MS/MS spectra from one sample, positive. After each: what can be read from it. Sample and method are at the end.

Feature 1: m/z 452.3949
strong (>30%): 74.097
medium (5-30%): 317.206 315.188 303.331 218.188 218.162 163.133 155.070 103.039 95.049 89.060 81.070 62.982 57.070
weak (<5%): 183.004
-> Tentative composition C24H54NO6+. The call may need more than this one scan. Retention time: 10.0 min.
Peak assignments: m/z 163.133 C8H19O3+ | m/z 155.070 C8H11O3+ | m/z 103.039 C4H7O3+ | m/z 95.049 C6H7O+ | m/z 81.070 C6H9+ | m/z 57.070 C4H9+

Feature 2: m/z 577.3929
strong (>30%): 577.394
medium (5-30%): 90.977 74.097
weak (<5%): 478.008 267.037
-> Composition C28H58NaO10+; not identified further. Another ion of the same compound would help confirm this. Retention time: 9.9 min.

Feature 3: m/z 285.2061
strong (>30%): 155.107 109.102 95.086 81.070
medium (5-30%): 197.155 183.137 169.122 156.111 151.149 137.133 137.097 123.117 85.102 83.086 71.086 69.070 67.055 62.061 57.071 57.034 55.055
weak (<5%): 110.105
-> Composition C16H29O4+; not identified further. A better scan would help confirm this. Retention time: 10.4 min.
Peak assignments: m/z 197.155 C12H21O2+ loss of C4H8O2 | m/z 183.137 C11H19O2+ | m/z 169.122 C10H17O2+ | m/z 155.107 C9H15O2+ | m/z 151.149 C11H19+ | m/z 137.133 C10H17+ | m/z 137.097 C9H13O+ | m/z 123.117 C9H15+ | m/z 109.102 C8H13+ | m/z 95.086 C7H11+ | m/z 85.102 C6H13+ | m/z 83.086 C6H11+ | m/z 81.070 C6H9+ | m/z 71.086 C5H11+ | m/z 69.070 C5H9+ | m/z 67.055 C5H7+ | m/z 57.071 C4H9+ | m/z 57.034 C3H5O+ | m/z 55.055 C4H7+

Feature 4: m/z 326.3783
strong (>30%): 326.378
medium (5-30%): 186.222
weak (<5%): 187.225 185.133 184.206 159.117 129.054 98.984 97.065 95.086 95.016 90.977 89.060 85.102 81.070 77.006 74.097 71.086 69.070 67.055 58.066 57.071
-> [M]+ of C22H48N; probably Didecyl-dimethylammonium, CCCCCCCCCC[N+](C)(C)CCCCCCCCCC or a near isomer. Likely class: Organonitrogen compounds. Retention time: 9.7 min.
Chance of each structure for C22H48N [M]+: Didecyl-dimethylammonium, CCCCCCCCCC[N+](C)(C)CCCCCCCCCC, p=88% | other, p=12%
Peak assignments: m/z 326.378 C22H48N+ (precursor) | m/z 186.222 C12H28N+ | m/z 184.206 C12H26N+ | m/z 85.102 C6H13+ | m/z 74.097 C4H12N+ | m/z 71.086 C5H11+ | m/z 69.070 C5H9+ | m/z 58.066 C3H8N+ | m/z 57.071 C4H9+

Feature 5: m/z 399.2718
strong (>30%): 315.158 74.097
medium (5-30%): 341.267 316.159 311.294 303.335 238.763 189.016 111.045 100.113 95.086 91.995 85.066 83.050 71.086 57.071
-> By mass alone: 111.045 C6H7O2+, 100.113 C6H14N+, 95.086 C7H11+, 83.050 C5H7O+, 74.097 C4H12N+. Retention time: 10.5 min.

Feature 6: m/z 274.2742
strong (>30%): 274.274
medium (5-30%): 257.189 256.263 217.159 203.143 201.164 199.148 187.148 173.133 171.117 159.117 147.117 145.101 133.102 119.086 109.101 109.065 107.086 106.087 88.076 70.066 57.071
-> Tentative composition C16H36NO2+. Retention time: 9.8 min.

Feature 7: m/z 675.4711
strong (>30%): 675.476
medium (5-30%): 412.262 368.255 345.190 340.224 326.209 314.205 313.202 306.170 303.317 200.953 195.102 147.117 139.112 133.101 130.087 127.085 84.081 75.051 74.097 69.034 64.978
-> By mass alone: 147.117 C11H15+, 139.112 C9H15O+, 133.101 C10H13+, 130.087 C6H12NO2+, 84.081 C5H10N+, 69.034 C4H5O+. Retention time: 10.5 min.

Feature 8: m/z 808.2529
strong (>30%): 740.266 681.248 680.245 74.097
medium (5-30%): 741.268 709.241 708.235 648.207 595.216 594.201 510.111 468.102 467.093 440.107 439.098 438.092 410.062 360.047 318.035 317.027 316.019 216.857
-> By mass alone: 74.097 C4H12N+. Retention time: 10.0 min.

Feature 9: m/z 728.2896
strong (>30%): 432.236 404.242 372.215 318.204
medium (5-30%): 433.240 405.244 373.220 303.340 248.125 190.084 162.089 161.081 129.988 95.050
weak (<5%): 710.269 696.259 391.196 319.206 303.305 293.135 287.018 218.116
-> By mass alone: 161.081 C7H13O4+, 95.050 C6H7O+. Retention time: 9.6 min.

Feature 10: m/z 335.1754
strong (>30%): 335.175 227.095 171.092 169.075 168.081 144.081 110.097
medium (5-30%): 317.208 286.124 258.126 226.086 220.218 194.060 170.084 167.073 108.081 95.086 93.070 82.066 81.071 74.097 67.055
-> Tentative composition C21H23N2O2+. Retention time: 9.5 min.
Peak assignments: m/z 335.175 C21H23N2O2+ (precursor) | m/z 286.124 C20H16NO+ loss of CH7NO | m/z 227.095 C14H13NO2+• | m/z 194.060 C13H8NO+ | m/z 171.092 C11H11N2+ | m/z 170.084 C11H10N2+• | m/z 169.075 C11H9N2+ | m/z 168.081 C12H10N+ | m/z 167.073 C12H9N+• | m/z 144.081 C10H10N+ | m/z 110.097 C7H12N+ | m/z 108.081 C7H10N+ | m/z 95.086 C7H11+ | m/z 93.070 C7H9+ | m/z 82.066 C5H8N+ | m/z 81.071 C6H9+ | m/z 74.097 C4H12N+ | m/z 67.055 C5H7+

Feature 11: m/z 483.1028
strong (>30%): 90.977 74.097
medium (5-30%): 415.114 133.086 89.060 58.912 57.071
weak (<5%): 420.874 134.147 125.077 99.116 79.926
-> By mass alone: 133.086 C6H13O3+, 89.060 C4H9O2+, 74.097 C4H12N+. Retention time: 10.1 min.

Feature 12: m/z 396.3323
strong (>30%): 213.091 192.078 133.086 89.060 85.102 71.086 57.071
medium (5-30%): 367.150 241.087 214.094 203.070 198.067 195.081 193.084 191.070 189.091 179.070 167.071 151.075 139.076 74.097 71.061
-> Composition C20H46NO6+; not identified further. Likely class: Organooxygen compounds. A better scan would help confirm this. Retention time: 10.0 min.
Peak assignments: m/z 151.075 C9H11O2+ | m/z 139.076 C8H11O2+ | m/z 133.086 C6H13O3+ | m/z 89.060 C4H9O2+ | m/z 85.102 C6H13+ | m/z 71.086 C5H11+ | m/z 57.071 C4H9+

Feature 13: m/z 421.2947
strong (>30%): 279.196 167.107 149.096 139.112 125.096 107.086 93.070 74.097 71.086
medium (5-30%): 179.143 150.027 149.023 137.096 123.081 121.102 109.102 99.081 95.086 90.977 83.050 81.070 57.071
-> Tentative composition C25H41O5+. Retention time: 10.0 min.
Peak assignments: m/z 279.196 C17H27O3+ | m/z 179.143 C12H19O+ | m/z 167.107 C10H15O2+ | m/z 149.096 C10H13O+ | m/z 149.023 C8H5O3+ | m/z 139.112 C9H15O+ | m/z 137.096 C9H13O+ | m/z 125.096 C8H13O+ | m/z 123.081 C8H11O+ | m/z 121.102 C9H13+ | m/z 109.102 C8H13+ | m/z 107.086 C8H11+ | m/z 99.081 C6H11O+ | m/z 95.086 C7H11+ | m/z 93.070 C7H9+ | m/z 83.050 C5H7O+ | m/z 81.070 C6H9+ | m/z 71.086 C5H11+ | m/z 57.071 C4H9+

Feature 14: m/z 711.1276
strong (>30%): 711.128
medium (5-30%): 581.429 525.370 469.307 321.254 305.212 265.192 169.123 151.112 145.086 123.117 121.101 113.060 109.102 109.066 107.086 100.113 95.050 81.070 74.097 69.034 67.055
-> By mass alone: 169.123 C10H17O2+, 151.112 C10H15O+, 145.086 C7H13O3+, 123.117 C9H15+, 121.101 C9H13+, 113.060 C6H9O2+, 109.102 C8H13+, 107.086 C8H11+, 100.113 C6H14N+, 95.050 C6H7O+, 81.070 C6H9+, 74.097 C4H12N+, 67.055 C5H7+. Retention time: 10.6 min.

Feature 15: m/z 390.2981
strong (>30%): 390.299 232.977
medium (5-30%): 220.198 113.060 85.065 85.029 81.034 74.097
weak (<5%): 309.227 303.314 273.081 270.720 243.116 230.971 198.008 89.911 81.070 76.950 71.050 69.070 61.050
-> By mass alone: 113.060 C6H9O2+, 85.065 C5H9O+, 85.029 C4H5O2+, 81.070 C6H9+, 69.070 C5H9+. Retention time: 9.8 min.

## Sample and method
MS platform: Q Exactive HF
Preparation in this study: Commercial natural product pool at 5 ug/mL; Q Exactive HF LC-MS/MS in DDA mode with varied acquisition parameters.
Run details: method: DDA, isolation window setting 3; dose: 5 ug/mL; material: commercial natural products pool
Dataset: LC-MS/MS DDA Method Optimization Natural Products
